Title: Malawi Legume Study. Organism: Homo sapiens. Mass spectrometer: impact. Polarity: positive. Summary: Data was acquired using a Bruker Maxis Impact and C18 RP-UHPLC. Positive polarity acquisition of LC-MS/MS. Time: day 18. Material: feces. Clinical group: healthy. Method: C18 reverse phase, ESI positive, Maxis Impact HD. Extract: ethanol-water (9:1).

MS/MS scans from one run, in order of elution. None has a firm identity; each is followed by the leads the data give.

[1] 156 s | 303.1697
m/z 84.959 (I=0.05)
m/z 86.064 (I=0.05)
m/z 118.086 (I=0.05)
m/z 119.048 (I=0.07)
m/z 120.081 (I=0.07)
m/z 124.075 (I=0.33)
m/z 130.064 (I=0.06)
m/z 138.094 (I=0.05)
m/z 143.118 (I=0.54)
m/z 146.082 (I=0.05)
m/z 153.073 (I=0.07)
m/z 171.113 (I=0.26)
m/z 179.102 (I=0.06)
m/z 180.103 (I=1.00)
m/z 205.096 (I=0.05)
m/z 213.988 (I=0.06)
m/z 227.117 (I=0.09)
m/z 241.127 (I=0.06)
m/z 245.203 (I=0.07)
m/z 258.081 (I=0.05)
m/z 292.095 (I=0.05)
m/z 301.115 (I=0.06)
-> C17H23N2O3+; most likely C17H22N2O3 as [M+H]+. No structure assigned. A better scan would help confirm this. Estimated probability 0.81.
Peak assignments: 118.086 = C5H12NO2+; 120.081 = C8H10N+; 130.064 = C9H8N+; 143.118 = C7H15N2O+; 146.082 = C6H12NO3+; 171.113 = C8H15N2O2+; 180.103 = C10H14NO2+; 205.096 = C11H13N2O2+; 227.117 = C14H15N2O+

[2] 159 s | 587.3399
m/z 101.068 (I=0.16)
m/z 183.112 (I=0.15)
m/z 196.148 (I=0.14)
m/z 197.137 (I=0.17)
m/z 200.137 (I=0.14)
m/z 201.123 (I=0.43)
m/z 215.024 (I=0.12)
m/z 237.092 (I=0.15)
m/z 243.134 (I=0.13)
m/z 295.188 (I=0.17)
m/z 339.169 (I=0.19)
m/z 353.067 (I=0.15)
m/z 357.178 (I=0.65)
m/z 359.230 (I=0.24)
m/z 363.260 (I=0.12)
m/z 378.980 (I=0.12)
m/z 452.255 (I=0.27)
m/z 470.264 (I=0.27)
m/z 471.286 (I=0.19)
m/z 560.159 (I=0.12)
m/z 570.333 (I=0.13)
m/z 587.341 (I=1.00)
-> Ion formula probably C26H47N6O9+. A better scan would help confirm this. Estimated probability 0.75.
Peak assignments: 237.092 = C16H13O2+; 359.230 = C16H31N4O5+; 452.255 = C21H34N5O6+; 470.264 = C21H36N5O7+; 471.286 = C22H39N4O7+; 587.341 = C26H47N6O9+ precursor

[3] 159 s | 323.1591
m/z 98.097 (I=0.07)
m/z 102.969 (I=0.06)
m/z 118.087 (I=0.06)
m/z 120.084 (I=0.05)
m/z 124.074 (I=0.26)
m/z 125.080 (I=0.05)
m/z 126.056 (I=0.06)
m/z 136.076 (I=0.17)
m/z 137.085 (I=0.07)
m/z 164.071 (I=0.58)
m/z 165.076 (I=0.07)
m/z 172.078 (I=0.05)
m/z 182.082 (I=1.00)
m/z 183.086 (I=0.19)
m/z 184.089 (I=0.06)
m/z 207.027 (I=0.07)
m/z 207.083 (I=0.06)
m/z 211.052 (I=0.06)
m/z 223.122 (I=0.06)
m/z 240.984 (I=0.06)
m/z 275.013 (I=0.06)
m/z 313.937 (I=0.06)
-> Ion formula probably C16H23N2O5+. Estimated probability 0.51.
Peak assignments: 98.097 = C6H12N+; 118.087 = C5H12NO2+; 126.056 = C6H8NO2+; 136.076 = C8H10NO+; 164.071 = C9H10NO2+; 172.078 = C11H10NO+; 182.082 = C9H12NO3+; 207.083 = C15H11O+

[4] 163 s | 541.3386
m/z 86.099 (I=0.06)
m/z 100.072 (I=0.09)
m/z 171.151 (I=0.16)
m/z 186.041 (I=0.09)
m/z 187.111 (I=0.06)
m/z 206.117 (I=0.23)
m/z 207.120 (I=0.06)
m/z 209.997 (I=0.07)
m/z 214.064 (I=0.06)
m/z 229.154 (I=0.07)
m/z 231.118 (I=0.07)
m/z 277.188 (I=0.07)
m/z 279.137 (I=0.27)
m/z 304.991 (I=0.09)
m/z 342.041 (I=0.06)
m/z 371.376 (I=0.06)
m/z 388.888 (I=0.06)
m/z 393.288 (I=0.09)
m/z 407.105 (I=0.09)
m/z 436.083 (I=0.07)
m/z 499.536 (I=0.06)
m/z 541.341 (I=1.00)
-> C30H45N4O5+; most likely C30H44N4O5 as [M+H]+. No structure assigned. Class: Phenols. A better scan would help confirm this. Estimated probability 0.77.
Peak assignments: 171.151 = C9H19N2O+; 186.041 = C7H8NO5+; 229.154 = C11H21N2O3+; 231.118 = C18H15+; 277.188 = C11H25N4O4+; 393.288 = C21H37N4O3+; 541.341 = C30H45N4O5+ precursor
Ranked candidates for C30H44N4O5 [M+H]+: CC(=O)NCCCNCCCCN(CCCNC(=O)CCc1ccc(O)cc1)C(=O)CCc1ccc(O)cc1 (in silico): 0.14; none of these: 0.86

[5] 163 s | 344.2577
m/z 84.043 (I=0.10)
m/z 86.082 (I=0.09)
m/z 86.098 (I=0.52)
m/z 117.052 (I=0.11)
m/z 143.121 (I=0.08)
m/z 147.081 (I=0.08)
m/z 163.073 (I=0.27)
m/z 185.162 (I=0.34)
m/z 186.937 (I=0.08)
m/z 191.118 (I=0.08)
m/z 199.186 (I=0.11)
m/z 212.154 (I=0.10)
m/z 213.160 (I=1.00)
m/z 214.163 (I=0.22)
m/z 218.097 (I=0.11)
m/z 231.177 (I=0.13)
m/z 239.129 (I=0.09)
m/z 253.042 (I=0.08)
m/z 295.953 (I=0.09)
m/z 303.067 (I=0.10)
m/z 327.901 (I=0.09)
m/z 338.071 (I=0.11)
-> Ion formula probably C17H34N3O4+. A better scan would help confirm this. Estimated probability 0.78.
Peak assignments: 86.098 = C5H12N+; 147.081 = C10H11O+; 163.073 = C5H11N2O4+; 213.160 = C11H21N2O2+; 231.177 = C16H23O+
Ranked candidates for C17H33N3O4 [M+H]+: Val-Ile-Ile, CCC(C)C(NC(=O)C(NC(=O)C(N)C(C)C)C(C)CC)C(=O)O: 0.07; Val-Ile-Leu, CCC(C)C(NC(=O)C(N)C(C)C)C(=O)NC(CC(C)C)C(=O)O: 0.06; Leu-Val-Ile, CCC(C)C(NC(=O)C(NC(=O)C(N)CC(C)C)C(C)C)C(=O)O: 0.04; Leu-Val-Leu, CC(C)CC(N)C(=O)NC(C(=O)NC(CC(C)C)C(=O)O)C(C)C: 0.04; Ile-Val-Ile, CCC(C)C(N)C(=O)NC(C(=O)NC(C(=O)O)C(C)CC)C(C)C: 0.03; none of these: 0.76

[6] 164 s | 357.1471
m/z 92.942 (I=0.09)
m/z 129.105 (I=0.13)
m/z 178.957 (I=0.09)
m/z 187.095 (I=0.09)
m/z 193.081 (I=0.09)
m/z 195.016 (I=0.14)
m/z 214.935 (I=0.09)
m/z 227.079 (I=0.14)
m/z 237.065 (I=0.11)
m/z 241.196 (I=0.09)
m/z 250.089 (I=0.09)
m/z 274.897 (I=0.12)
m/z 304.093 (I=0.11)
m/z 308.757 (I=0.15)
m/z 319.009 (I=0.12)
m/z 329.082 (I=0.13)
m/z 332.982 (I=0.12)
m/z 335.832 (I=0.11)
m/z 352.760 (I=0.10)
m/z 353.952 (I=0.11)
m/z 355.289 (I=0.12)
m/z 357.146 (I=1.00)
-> Ion formula probably C19H21N2O5+. A better scan would help confirm this.

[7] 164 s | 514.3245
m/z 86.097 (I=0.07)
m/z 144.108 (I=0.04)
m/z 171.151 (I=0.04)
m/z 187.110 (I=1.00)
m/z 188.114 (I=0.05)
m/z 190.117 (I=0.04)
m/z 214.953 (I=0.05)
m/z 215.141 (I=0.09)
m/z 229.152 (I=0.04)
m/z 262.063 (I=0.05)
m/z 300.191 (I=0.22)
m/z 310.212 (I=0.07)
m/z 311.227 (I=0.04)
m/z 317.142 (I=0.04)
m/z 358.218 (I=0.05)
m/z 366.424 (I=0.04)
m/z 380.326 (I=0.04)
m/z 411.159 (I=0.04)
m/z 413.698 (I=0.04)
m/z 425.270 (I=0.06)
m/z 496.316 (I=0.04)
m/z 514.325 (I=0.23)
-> C24H44N5O7+; most likely C24H43N5O7 as [M+H]+. No structure assigned. A better scan would help confirm this. Estimated probability 0.74.
Peak assignments: 86.097 = C5H12N+; 171.151 = C9H19N2O+; 187.110 = C8H15N2O3+; 215.141 = C10H19N2O3+; 262.063 = C15H8N3O2+; 311.227 = C12H31N4O5+; 425.270 = C22H37N2O6+; 496.316 = C24H42N5O6+; 514.325 = C24H44N5O7+ precursor

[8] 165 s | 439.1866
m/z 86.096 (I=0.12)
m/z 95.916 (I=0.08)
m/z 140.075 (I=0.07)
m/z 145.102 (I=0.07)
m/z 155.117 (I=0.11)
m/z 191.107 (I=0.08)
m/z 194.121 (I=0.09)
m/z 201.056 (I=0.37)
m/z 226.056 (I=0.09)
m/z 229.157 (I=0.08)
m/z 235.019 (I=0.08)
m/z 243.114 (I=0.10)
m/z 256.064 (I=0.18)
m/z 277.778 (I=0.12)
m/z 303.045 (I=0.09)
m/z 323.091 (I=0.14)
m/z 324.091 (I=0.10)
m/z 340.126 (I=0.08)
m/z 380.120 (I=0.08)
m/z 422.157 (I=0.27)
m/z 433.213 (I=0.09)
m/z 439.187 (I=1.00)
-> Ion formula probably C24H27N2O6+. A better scan would help confirm this. Estimated probability 0.74.
Peak assignments: 86.096 = C5H12N+; 145.102 = C11H13+; 191.107 = C12H15O2+; 201.056 = C12H9O3+; 243.114 = C14H15N2O2+; 256.064 = C14H10NO4+; 323.091 = C19H15O5+; 439.187 = C24H27N2O6+ precursor

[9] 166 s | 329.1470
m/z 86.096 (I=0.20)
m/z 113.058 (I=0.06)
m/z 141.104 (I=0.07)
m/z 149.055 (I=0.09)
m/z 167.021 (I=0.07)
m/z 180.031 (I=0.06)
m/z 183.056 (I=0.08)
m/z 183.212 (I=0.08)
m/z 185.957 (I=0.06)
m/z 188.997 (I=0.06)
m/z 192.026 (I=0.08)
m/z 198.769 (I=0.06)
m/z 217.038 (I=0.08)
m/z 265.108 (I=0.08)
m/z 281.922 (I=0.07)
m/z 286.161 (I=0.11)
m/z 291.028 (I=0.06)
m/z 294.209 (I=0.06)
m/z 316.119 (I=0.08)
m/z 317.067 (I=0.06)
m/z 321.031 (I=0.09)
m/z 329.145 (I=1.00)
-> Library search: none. No confident formula. Low-mass fragments fit 141.104 C7H13N2O+, 86.096 C5H12N+. Possible markers: 86.096 (leucine or isoleucine immonium).

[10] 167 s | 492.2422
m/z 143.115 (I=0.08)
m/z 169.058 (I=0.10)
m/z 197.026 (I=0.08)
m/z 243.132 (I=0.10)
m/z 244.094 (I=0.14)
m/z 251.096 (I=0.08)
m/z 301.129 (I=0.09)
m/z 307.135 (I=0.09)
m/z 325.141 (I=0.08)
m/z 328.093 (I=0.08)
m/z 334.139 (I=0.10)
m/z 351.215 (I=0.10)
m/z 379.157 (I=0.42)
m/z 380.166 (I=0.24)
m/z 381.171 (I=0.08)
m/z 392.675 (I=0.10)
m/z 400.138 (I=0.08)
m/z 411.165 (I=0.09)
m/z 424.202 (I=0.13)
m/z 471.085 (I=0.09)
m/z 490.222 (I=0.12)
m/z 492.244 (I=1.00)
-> C21H35N5NaO7+; most likely C21H35N5O7 as [M+Na]+. No structure assigned. Class: Polypeptides. This ion alone may not settle the call. Estimated probability 0.90.
Peak assignments: 379.157 = C15H24N4NaO6+; 492.244 = C21H35N5NaO7+ precursor

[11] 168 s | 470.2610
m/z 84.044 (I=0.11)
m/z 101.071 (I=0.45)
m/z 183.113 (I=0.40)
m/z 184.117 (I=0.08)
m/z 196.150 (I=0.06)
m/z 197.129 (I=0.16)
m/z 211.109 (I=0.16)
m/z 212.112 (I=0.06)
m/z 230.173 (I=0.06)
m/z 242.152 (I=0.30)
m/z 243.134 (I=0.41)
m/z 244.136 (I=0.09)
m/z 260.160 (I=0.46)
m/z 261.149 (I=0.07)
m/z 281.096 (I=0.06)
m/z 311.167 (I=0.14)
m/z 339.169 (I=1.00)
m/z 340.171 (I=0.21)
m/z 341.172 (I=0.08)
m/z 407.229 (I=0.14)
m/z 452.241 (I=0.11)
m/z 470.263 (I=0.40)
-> Ion formula probably C21H36N5O7+. A better scan would help confirm this. Estimated probability 0.73.
Peak assignments: 84.044 = C4H6NO+; 101.071 = C4H9N2O+; 183.113 = C9H15N2O2+; 197.129 = C10H17N2O2+; 211.109 = C10H15N2O3+; 242.152 = C11H20N3O3+; 243.134 = C11H19N2O4+; 260.160 = C11H22N3O4+; 261.149 = C16H21O3+; 339.169 = C15H23N4O5+; 407.229 = C20H31N4O5+; 470.263 = C21H36N5O7+ precursor

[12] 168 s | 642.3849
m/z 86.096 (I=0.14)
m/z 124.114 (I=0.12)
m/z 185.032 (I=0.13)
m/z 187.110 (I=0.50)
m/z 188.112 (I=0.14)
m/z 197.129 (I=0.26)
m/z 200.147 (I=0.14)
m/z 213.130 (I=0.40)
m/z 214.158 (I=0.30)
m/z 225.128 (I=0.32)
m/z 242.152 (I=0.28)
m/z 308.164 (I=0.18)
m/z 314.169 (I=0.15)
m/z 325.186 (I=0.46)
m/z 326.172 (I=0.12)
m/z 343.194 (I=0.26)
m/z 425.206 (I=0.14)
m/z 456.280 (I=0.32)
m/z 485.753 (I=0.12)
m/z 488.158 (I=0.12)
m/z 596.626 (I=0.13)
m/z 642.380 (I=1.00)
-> C29H52N7O9+; most likely C29H51N7O9 as [M+H]+. No structure assigned. A better scan would help confirm this. Estimated probability 0.85.
Peak assignments: 86.096 = C5H12N+; 124.114 = C8H14N+; 187.110 = C8H15N2O3+; 197.129 = C10H17N2O2+; 225.128 = C16H17O+; 242.152 = C11H20N3O3+; 425.206 = C19H29N4O7+; 642.380 = C29H52N7O9+ precursor

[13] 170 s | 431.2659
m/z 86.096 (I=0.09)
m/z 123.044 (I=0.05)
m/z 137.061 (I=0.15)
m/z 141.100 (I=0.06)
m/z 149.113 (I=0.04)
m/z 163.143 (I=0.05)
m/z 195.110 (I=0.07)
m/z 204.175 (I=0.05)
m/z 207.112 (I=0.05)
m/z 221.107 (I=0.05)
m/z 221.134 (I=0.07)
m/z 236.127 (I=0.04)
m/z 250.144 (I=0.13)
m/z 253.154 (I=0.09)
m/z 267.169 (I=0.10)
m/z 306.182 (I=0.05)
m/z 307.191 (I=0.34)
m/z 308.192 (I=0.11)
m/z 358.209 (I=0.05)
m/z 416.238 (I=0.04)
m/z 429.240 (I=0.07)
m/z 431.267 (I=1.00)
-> Ion formula probably C23H35N4O4+. This spectrum alone may not be enough to confirm it. Estimated probability 0.61.
Peak assignments: 86.096 = C5H12N+; 123.044 = C7H7O2+; 137.061 = C8H9O2+; 195.110 = C5H15N4O4+; 204.175 = C14H22N+; 207.112 = C6H15N4O4+; 221.107 = C15H13N2+; 221.134 = C17H17+; 250.144 = C14H20NO3+; 253.154 = C13H21N2O3+; 306.182 = C16H24N3O3+; 307.191 = C18H27O4+; 431.267 = C23H35N4O4+ precursor
Ranked candidates for C23H34N4O4 [M+H]+: CC(C)CC(N)C(=O)NC(CC(C)C)C(=O)NC(Cc1c[nH]c2ccccc12)C(=O)O: 0.09; CCC(C)C(N)C(=O)NC(CC(C)C)C(=O)NC(Cc1c[nH]c2ccccc12)C(=O)O: 0.06; CCC(C)C(NC(=O)C(N)CC(C)C)C(=O)NC(Cc1c[nH]c2ccccc12)C(=O)O: 0.06; CCC(C)C(N)C(=O)NC(C(=O)NC(Cc1c[nH]c2ccccc12)C(=O)O)C(C)CC: 0.04; none of these: 0.75

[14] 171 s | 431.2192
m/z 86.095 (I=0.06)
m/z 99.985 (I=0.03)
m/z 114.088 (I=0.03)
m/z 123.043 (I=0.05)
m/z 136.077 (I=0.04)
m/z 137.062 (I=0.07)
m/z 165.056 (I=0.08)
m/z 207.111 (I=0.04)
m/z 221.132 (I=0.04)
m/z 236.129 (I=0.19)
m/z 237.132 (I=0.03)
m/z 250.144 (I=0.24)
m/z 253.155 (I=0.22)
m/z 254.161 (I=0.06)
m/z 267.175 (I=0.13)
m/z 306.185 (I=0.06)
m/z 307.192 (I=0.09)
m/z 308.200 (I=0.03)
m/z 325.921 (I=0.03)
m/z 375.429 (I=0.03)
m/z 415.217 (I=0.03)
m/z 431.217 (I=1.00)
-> Ion formula probably C23H31N2O6+. Estimated probability 0.55.
Peak assignments: 123.043 = C7H7O2+; 136.077 = C8H10NO+; 137.062 = C8H9O2+; 165.056 = C9H9O3+; 221.132 = C17H17+; 236.129 = C13H18NO3+; 250.144 = C14H20NO3+; 253.155 = C13H21N2O3+; 267.175 = C19H23O+; 306.185 = C21H24NO+; 307.192 = C18H27O4+; 308.200 = C21H26NO+; 431.217 = C23H31N2O6+ precursor

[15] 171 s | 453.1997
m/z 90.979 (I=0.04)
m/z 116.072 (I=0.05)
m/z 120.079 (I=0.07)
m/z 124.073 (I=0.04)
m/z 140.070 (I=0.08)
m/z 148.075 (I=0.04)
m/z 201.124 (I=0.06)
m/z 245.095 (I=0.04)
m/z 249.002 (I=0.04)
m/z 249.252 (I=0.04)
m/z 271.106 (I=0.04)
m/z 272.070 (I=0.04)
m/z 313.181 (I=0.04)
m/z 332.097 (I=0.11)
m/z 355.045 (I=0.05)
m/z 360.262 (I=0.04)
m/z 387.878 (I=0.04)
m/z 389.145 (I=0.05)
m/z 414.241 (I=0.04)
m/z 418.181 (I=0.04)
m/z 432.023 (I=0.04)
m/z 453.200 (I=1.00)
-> C23H30N2NaO6+; most likely C23H30N2O6 as [M+Na]+. No structure assigned. This ion alone may not settle the call. Estimated probability 0.79.
Peak assignments: 90.979 = C3NaO2+; 116.072 = C5H10NO2+; 120.079 = C6H11NNa+; 124.073 = C5H11NNaO+; 140.070 = C5H11NNaO2+; 271.106 = C13H16N2NaO3+; 453.200 = C23H30N2NaO6+ precursor

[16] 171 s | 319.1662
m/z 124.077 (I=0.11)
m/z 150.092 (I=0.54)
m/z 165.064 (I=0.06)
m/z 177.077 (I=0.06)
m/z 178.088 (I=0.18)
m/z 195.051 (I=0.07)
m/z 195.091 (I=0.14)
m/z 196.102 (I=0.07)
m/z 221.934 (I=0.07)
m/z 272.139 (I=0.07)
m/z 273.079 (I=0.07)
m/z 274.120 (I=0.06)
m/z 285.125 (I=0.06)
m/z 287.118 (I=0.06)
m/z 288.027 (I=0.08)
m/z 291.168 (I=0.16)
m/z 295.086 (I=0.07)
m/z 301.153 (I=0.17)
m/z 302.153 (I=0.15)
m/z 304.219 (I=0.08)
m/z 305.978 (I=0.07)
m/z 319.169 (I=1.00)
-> C17H23N2O4+; most likely C17H22N2O4 as [M+H]+. No structure assigned. A better scan would help confirm this. Estimated probability 0.79.
Peak assignments: 124.077 = C7H10NO+; 150.092 = C9H12NO+; 178.088 = C10H12NO2+; 285.125 = C16H17N2O3+; 319.169 = C17H23N2O4+ precursor

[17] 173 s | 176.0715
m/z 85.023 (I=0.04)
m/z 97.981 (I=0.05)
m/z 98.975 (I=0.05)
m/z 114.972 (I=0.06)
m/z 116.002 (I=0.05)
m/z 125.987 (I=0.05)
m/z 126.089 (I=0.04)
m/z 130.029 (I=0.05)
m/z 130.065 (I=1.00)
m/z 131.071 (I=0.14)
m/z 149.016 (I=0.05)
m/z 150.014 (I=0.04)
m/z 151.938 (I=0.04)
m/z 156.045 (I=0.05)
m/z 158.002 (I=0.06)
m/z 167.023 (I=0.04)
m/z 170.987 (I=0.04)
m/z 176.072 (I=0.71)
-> C10H10NO2+; most likely C10H9NO2 as [M+H]+. No structure assigned. A better scan would help confirm this. Estimated probability 0.92.
Peak assignments: 130.065 = C9H8N+; 176.072 = C10H10NO2+ precursor
Ranked candidates for C10H9NO2 [M+H]+: Indole-3-acetic acid, O=C(O)Cc1c[nH]c2ccccc12: 0.27; none of these: 0.73

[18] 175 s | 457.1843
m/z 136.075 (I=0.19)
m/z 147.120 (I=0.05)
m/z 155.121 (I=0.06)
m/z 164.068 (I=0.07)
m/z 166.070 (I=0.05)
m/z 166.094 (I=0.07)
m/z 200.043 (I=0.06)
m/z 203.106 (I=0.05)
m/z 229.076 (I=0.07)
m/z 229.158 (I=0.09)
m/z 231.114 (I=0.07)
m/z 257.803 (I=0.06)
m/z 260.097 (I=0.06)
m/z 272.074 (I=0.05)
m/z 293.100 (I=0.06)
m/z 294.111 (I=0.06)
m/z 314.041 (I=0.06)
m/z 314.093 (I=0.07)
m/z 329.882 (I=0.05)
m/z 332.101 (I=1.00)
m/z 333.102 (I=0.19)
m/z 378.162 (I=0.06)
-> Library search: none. No confident formula.

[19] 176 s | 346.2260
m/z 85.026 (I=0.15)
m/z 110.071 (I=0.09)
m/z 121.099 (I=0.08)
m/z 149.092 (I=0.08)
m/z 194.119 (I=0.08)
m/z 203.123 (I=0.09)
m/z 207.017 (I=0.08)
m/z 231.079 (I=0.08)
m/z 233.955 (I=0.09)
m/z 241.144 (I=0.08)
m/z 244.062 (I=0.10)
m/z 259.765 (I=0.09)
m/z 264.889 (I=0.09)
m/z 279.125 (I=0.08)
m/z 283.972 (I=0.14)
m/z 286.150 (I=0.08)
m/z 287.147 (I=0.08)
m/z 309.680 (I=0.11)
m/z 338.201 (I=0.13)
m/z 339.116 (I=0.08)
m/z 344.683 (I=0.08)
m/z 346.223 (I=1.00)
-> Ion formula probably C17H32NO6+. A better scan would help confirm this.

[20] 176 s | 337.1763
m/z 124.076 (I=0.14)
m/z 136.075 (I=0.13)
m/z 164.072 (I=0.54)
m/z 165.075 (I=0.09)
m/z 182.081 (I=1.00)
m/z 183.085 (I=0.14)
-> C17H25N2O5+; most likely C17H24N2O5 as [M+H]+. No structure assigned. A better scan would help confirm this. Estimated probability 0.71.
Peak assignments: 124.076 = C7H10NO+; 136.075 = C8H10NO+; 164.072 = C9H10NO2+; 182.081 = C9H12NO3+

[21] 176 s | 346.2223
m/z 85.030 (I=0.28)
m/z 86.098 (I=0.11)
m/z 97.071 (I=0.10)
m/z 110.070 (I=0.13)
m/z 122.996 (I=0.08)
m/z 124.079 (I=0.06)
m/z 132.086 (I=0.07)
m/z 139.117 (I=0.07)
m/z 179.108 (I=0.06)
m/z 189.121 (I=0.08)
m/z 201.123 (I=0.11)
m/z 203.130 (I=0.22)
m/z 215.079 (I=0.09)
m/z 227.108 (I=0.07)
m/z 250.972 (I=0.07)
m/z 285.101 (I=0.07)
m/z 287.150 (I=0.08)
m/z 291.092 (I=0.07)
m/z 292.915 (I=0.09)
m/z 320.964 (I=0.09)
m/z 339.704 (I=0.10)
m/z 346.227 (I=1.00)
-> Ion formula probably C17H32NO6+. A better scan would help confirm this.

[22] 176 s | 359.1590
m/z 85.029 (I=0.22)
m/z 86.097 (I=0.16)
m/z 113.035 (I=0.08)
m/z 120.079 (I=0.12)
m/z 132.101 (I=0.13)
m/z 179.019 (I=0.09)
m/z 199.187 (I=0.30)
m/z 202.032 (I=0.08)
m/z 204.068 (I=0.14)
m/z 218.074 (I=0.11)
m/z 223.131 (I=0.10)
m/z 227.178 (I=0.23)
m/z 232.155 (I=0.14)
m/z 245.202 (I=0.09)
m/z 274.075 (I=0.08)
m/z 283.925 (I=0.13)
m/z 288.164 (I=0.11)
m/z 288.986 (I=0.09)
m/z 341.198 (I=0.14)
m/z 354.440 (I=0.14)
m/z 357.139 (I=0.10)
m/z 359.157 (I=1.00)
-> Ion formula probably C17H24N2NaO5+. This ion alone may not settle the call.
